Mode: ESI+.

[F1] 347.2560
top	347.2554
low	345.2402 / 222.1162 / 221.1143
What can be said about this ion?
Ion formula probably C20H36NaO3+. Eluted at 7.4 min.

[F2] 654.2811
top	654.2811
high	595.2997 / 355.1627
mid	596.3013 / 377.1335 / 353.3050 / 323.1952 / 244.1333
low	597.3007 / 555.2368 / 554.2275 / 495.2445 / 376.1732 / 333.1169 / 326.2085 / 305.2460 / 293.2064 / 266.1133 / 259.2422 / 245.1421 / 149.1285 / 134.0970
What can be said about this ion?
Fragments with one fitting formula: 134.0970 C9H12N+. Formula: undetermined. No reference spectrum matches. Eluted at 7.5 min.

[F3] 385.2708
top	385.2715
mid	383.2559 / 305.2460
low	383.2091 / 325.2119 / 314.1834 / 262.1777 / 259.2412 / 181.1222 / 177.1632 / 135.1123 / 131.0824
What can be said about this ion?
Fragments with one fitting formula: 135.1123 C5H15N2O2+. Formula candidates: C20H37N2O5+ (93% of fragment height); C23H38NaO3+ (79% of fragment height). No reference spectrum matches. Eluted at 7.5 min.

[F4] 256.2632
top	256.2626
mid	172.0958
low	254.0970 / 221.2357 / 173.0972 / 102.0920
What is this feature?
Ion formula probably C16H34NO+. Eluted at 7.7 min.

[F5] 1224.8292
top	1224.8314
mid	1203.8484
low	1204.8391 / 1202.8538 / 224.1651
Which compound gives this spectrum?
Ion formula probably C62H111N11NaO12+. Eluted at 7.8 min.

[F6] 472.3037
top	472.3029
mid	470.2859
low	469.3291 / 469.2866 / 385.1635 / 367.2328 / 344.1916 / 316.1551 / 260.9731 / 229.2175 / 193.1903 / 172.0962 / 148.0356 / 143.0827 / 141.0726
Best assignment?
Ion formula probably C26H43NNaO5+. This ion alone may not settle the call. Eluted at 7.8 min.

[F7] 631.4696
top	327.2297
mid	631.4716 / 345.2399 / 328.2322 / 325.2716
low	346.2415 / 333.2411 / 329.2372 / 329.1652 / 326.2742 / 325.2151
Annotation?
Ion formula probably C40H64NaO4+. Estimated probability 0.72. Eluted at 8.1 min.

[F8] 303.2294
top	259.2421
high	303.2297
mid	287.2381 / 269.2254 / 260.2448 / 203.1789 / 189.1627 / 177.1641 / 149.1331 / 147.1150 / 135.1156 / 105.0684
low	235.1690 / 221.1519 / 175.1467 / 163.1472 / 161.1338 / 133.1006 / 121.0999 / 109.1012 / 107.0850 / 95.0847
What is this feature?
Ion formula probably C18H32NaO2+. This scan alone may not settle the call. Eluted at 8.1 min.

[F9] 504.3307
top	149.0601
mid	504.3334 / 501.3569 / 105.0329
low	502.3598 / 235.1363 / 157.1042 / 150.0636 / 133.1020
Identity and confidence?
Ion formula C29H46NO6+; adduct and structure open. This scan alone may not settle the call. Estimated probability 0.92. Eluted at 8.3 min.
Peak assignments: 504.3334 C29H46NO6+ (precursor); 149.0601 C9H9O2+; 133.1020 C10H13+; 105.0329 C7H5O+

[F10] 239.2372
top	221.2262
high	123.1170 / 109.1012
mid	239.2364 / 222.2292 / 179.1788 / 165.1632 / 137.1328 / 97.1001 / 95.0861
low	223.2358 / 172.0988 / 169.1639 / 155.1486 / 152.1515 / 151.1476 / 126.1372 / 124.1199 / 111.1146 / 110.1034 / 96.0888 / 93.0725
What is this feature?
Ion C16H31O+, likely [M+H]+ of C16H30O; structure open. Estimated probability 0.84. Eluted at 8.3 min.
Peak assignments: 239.2364 C16H31O+ (precursor); 221.2262 C16H29+; 179.1788 C13H23+; 165.1632 C12H21+; 151.1476 C11H19+; 137.1328 C10H17+; 123.1170 C9H15+; 109.1012 C8H13+; 97.1001 C7H13+; 95.0861 C7H11+

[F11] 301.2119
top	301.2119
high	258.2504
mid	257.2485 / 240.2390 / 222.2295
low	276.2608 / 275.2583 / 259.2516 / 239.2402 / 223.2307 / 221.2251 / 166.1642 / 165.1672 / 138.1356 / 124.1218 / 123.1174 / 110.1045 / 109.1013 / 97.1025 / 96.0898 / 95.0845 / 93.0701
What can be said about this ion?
Fragments with one fitting formula: 123.1174 C9H15+, 109.1013 C8H13+, 93.0701 C7H9+. Formula: undetermined. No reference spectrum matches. Eluted at 8.4 min.

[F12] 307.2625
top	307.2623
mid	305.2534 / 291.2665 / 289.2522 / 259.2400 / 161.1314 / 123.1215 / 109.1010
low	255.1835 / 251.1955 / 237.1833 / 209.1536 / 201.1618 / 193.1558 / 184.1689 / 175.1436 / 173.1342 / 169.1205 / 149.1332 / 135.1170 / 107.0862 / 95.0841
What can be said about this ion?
Ion formula C20H35O2+; adduct and structure open. Eluted at 8.4 min.

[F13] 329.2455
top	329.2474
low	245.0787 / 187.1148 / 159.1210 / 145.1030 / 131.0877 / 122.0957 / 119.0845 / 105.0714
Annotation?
Ion C20H34NaO2+, likely [M+Na]+ of C20H34O2; structure open. Eluted at 8.5 min.

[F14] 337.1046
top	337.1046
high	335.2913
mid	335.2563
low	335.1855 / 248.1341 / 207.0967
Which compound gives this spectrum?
Ion formula probably C18H18NaO5+. Eluted at 8.7 min.

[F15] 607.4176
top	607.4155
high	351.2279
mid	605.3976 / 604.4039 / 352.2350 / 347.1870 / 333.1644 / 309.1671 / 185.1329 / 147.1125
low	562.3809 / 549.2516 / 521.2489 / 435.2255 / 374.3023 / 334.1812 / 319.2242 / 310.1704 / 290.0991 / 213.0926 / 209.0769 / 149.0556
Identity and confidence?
Fragments with one fitting formula: 147.1125 C6H15N2O2+. Formula: undetermined. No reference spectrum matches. Eluted at 8.7 min.

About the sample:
Species: Cyanobacteria
MS platform: maXis
Study: Cyanobacteria Plate 32 33 34
MassIVE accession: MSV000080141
